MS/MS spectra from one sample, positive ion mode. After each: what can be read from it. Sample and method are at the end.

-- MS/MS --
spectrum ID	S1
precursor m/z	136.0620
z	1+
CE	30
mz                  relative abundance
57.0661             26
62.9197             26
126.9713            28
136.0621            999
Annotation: Ion formula probably C5H6N5+. Retention time: 0.1 min.

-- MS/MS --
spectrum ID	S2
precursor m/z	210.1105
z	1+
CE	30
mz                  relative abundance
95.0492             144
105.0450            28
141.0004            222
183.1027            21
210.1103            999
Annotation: The ion is C9H17NNaO3+. Another ion of the same compound would help confirm this. Retention time: 0.0 min.

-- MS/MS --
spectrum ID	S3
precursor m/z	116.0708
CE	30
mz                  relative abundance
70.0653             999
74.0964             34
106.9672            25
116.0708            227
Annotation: Likely formula C5H9NO2 ([M+H]+, ion C5H10NO2+). Class: Carboxylic acids and derivatives. Retention time: 0.1 min.
Peaks: m/z 116.0708 C5H10NO2+ (precursor) | m/z 70.0653 C4H8N+ (loss of CH2O2)
Chance of each structure for C5H9NO2 [M+H]+: Proline, O=C(O)C1CCCN1 (0.36) | Allylglycine, C=CCC(N)C(=O)O (0.03) | not listed (0.61)

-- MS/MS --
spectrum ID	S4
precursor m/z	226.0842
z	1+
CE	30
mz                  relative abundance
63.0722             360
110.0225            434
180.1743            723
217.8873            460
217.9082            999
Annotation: The ion is C9H17KNO3+. Another ion of the same compound would help confirm this. Retention time: 0.1 min.

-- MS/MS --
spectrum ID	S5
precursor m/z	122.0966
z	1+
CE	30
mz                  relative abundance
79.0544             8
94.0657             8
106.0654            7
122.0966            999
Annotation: Likely formula C8H11N ([M+H]+, ion C8H12N+). Retention time: 0.0 min.
Peaks: m/z 122.0966 C8H12N+ (precursor) | m/z 106.0654 C7H8N+ (loss of CH4) | m/z 94.0657 C6H8N+ (loss of C2H4) | m/z 79.0544 C6H7+ (loss of C2H5N)
Chance of each structure for C8H11N [M+H]+: 5-Ethyl-2-methylpyridine, CCc1ccc(C)nc1 (0.13) | 2-Ethylaniline, CCc1ccccc1N (0.10) | 4-ethylaniline, CCc1ccc(N)cc1 (0.05) | not listed (0.72)

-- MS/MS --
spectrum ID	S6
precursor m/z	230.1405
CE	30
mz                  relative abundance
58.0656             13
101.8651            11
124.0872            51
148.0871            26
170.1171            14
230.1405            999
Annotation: The ion is C12H16N5+. A better scan would help confirm this. Retention time: 0.1 min.
Peaks: m/z 230.1405 C12H16N5+ (precursor) | m/z 148.0871 C8H10N3+ (loss of C4H6N2) | m/z 124.0872 C6H10N3+ | m/z 58.0656 C3H8N+

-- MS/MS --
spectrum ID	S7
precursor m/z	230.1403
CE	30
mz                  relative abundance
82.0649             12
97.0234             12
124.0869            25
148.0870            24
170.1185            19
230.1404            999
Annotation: Ion formula probably C12H16N5+. A better scan would help confirm this. Retention time: 0.1 min.
Peaks: m/z 230.1404 C12H16N5+ (precursor) | m/z 148.0870 C8H10N3+ (loss of C4H6N2) | m/z 124.0869 C6H10N3+ | m/z 82.0649 C5H8N+

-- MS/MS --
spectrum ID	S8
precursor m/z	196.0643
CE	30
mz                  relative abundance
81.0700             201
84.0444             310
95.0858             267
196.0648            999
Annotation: Likely MES, O=S(=O)(O)CCN1CCOCC1 (C6H13NO4S, [M+H]+). A better scan would help confirm this. The spectrum may be mixed. Retention time: 0.1 min.
Peaks: m/z 196.0648 C6H14NO4S+ (precursor) | m/z 84.0444 C4H6NO+ | m/z 81.0700 C6H9+
Chance of each structure for C6H13NO4S [M+H]+: MES, O=S(=O)(O)CCN1CCOCC1 (0.88) | not listed (0.12)

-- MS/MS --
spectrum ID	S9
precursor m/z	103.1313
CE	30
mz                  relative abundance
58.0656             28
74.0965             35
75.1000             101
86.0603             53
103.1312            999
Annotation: The ion is C6H16N+. What was isolated is the M+1 isotope of that ion. Retention time: 0.1 min.

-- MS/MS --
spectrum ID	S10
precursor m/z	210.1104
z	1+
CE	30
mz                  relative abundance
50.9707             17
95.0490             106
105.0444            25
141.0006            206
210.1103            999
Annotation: The ion is C9H17NNaO3+. Another ion of the same compound would help confirm this. Retention time: 0.1 min.

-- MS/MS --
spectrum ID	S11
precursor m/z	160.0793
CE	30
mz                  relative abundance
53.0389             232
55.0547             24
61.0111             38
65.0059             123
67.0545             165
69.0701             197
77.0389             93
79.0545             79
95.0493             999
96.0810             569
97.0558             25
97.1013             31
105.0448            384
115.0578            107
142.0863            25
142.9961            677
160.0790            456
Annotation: Tentatively 6-methylsulfinylhexanenitrile, C[S+]([O-])CCCCCC#N or a related isomer (C7H13NOS, [M+H]+). Retention time: 0.0 min.
Peaks: m/z 160.0790 C7H14NOS+ (precursor) | m/z 115.0578 C6H11S+ (loss of CH3NO) | m/z 96.0810 C6H10N+ (loss of CH4OS) | m/z 95.0493 C6H7O+ (loss of CH7NS) | m/z 79.0545 C6H7+ (loss of CH7NOS) | m/z 77.0389 C6H5+ (loss of CH9NOS) | m/z 69.0701 C5H9+ (loss of C2H5NOS) | m/z 67.0545 C5H7+ (loss of C2H7NOS) | m/z 65.0059 CH5OS+ (loss of C6H9N) | m/z 53.0389 C4H5+
Chance of each structure for C7H13NOS [M+H]+: 6-methylsulfinylhexanenitrile, C[S+]([O-])CCCCCC#N (0.37) | 6-(methylthio)hexanenitrile oxide, CSCCCCCC#[N+][O-] (0.07) | not listed (0.56)

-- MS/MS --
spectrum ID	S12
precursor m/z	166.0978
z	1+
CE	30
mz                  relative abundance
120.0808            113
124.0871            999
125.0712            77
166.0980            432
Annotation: Likely formula C8H11N3O ([M+H]+, ion C8H12N3O+). Retention time: 0.0 min.
Peaks: m/z 166.0980 C8H12N3O+ (precursor) | m/z 125.0712 C6H9N2O+ (loss of C2H3N) | m/z 124.0871 C6H10N3+ (loss of C2H2O)

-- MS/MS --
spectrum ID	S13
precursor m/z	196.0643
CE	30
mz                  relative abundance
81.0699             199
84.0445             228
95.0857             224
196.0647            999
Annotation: Likely MES, O=S(=O)(O)CCN1CCOCC1 (C6H13NO4S, [M+H]+). A better scan would help confirm this. The spectrum may be mixed. Retention time: 0.1 min.
Peaks: m/z 196.0647 C6H14NO4S+ (precursor) | m/z 84.0445 C4H6NO+ | m/z 81.0699 C6H9+
Chance of each structure for C6H13NO4S [M+H]+: MES, O=S(=O)(O)CCN1CCOCC1 (0.88) | not listed (0.12)

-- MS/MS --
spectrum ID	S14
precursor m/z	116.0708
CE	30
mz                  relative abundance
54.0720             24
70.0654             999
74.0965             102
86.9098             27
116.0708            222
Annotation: Likely formula C5H9NO2 ([M+H]+, ion C5H10NO2+). Class: Carboxylic acids and derivatives. Retention time: 0.1 min.
Peaks: m/z 116.0708 C5H10NO2+ (precursor) | m/z 70.0654 C4H8N+ (loss of CH2O2)
Chance of each structure for C5H9NO2 [M+H]+: Proline, O=C(O)C1CCCN1 (0.36) | not listed (0.64)

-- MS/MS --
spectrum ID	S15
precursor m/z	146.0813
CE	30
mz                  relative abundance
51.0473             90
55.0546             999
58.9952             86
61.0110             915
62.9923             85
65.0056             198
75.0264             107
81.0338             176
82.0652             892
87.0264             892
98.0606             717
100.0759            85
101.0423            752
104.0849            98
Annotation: Tentatively N-Isobutyrylglycine, CC(C)C(=O)NCC(=O)O or a related isomer (C6H11NO3, [M+H]+). The spectrum may be mixed. Retention time: 0.1 min.

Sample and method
Source: Arabidopsis thaliana
MS platform: Thermo Q Exactive HF hybrid Orbitrap
Run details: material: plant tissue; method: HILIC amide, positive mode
Data set: Arabidopsis Nit1 knockout metabolomics
Accession: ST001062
